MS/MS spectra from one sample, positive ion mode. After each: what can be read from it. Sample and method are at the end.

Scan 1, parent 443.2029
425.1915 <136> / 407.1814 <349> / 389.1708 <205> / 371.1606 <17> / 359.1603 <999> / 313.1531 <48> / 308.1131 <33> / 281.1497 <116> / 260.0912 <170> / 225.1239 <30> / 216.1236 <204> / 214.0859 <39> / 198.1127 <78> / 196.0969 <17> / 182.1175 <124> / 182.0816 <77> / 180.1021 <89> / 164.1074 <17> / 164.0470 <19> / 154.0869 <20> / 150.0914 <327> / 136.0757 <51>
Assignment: Best ion formula, uncertain: C20H31N2O9+. Estimated probability 0.53. RT = 3.8 min.
Assigned peaks: 136.0757 = C8H10NO+; 150.0914 = C9H12NO+; 180.1021 = C10H14NO2+; 182.0816 = C9H12NO3+; 182.1175 = C10H16NO2+; 198.1127 = C10H16NO3+; 216.1236 = C10H18NO4+; 281.1497 = C14H21N2O4+ loss of C6H10O5; 359.1603 = C19H23N2O5+ loss of CH8O4; 389.1708 = C20H25N2O6+ loss of 3 H2O; 407.1814 = C20H27N2O7+ loss of 2 H2O; 425.1915 = C20H29N2O8+ loss of H2O

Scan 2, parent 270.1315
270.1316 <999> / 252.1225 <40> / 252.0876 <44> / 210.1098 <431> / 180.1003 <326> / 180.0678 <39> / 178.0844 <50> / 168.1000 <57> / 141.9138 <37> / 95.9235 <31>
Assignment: Best ion formula, uncertain: C11H21NNaO5+. Estimated probability 0.68. RT = 3.8 min.
Assigned peaks: 168.1000 = C7H15NNaO2+ loss of C4H6O3; 178.0844 = C8H13NNaO2+ loss of C3H8O3; 180.1003 = C8H15NNaO2+ loss of C3H6O3; 210.1098 = C9H17NNaO3+ loss of C2H4O2; 270.1316 = C11H21NNaO5+ (precursor)

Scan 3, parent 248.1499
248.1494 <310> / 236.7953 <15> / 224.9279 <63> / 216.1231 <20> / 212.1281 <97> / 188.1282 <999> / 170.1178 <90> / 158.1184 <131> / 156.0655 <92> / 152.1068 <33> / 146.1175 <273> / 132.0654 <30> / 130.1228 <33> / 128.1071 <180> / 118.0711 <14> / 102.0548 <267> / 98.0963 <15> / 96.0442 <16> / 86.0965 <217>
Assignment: Ion C11H22NO5+, likely [M+H]+ of C11H21NO5; structure open. Estimated probability 0.86. RT = 3.8 min.
Assigned peaks: 86.0965 = C5H12N+ loss of C6H10O5; 102.0548 = C4H8NO2+ loss of C7H14O3; 128.1071 = C7H14NO+ loss of C4H8O4; 146.1175 = C7H16NO2+ loss of C4H6O3; 158.1184 = C8H16NO2+ loss of C3H6O3; 170.1178 = C9H16NO2+ loss of C2H6O3; 188.1282 = C9H18NO3+ loss of C2H4O2; 212.1281 = C11H18NO3+ loss of 2 H2O; 248.1494 = C11H22NO5+ (precursor)

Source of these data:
MS platform: Q-Exactive
Preparation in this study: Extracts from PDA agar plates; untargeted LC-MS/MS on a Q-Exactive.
Study design: Interaction between the fungus Fusarium culmorum and the bacterium Serratia plymuthica grown on PDA agar plates. Extracts from the interaction zone are compared with the monocultures and the medium alone using untargeted metabolomics.
Run details: run type: medium control; medium: PDA agar
Project: Fusarium - Serratia Interaction
